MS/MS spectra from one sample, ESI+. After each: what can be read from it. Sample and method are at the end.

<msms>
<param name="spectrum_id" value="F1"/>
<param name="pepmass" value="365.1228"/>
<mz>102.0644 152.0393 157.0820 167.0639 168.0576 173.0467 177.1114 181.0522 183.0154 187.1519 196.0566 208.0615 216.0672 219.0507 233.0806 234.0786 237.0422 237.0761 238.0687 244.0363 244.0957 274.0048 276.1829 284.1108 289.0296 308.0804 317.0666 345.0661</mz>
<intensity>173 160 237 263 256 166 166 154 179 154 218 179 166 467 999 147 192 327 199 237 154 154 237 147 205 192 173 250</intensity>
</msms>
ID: Losses from the precursor: C5H8O4 to 233.0806. RT 0.7 min.

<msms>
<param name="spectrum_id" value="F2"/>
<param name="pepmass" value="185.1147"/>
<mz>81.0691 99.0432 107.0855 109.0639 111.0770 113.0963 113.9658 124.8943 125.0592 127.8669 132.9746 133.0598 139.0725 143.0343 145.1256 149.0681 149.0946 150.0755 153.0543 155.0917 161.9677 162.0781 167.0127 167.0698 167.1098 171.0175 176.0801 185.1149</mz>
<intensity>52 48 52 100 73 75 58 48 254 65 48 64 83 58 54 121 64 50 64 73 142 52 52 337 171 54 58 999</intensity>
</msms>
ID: Losses from the precursor: C2H6O to 139.0725. Fragments with one fitting formula: 155.0917 C6H11N4O+, 113.0963 C7H13O+, 81.0691 C6H9+. RT 0.8 min.

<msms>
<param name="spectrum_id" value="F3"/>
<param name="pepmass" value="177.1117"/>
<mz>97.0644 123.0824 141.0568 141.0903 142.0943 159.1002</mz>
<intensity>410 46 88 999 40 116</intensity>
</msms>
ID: Ion C8H17O4+, likely [M+H]+ of C8H16O4; structure open. This scan alone may not settle the call. RT 0.8 min.
Peak assignments: 159.1002 C8H15O3+ | 141.0903 C8H13O2+ | 97.0644 C6H9O+

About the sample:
Source: Homo sapiens
Mass spectrometer: maXis
Study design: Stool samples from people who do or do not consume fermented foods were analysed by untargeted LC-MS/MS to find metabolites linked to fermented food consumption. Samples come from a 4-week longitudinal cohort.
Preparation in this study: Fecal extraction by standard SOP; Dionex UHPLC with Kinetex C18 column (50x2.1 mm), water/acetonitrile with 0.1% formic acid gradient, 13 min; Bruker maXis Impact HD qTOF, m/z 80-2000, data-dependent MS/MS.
Material: feces
Title: Danone fermentation study
MassIVE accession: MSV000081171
